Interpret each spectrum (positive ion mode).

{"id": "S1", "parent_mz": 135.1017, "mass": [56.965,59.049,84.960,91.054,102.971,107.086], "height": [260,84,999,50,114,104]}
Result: Tentative composition C6H15O3+. Much of the strong signal is not assigned to this ion. The spectrum may be mixed. tR 4.8 min. Energy setting: 35.

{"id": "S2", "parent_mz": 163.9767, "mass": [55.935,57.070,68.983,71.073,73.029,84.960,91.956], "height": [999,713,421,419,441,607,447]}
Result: Reads as iron adduct ion (FeC3H8O4+). tR 4.8 min. Energy setting: 35.

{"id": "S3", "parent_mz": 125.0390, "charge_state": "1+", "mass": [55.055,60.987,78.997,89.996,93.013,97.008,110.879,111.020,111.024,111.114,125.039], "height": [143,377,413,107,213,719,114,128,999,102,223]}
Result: Reads as aluminium adduct ion (AlC2H10O4+). This scan alone may not settle the call. tR 4.8 min. Energy setting: 35.

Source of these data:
Organism or sample type: Vibrio cholerae
Mass spectrometer: Thermo Fusion Orbitrap
Study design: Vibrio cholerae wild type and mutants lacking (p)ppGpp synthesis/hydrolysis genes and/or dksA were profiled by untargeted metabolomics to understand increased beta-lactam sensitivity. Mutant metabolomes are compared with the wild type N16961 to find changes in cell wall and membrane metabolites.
Material: bacterial cells
Strain: N16961 background
Method: rp pos
This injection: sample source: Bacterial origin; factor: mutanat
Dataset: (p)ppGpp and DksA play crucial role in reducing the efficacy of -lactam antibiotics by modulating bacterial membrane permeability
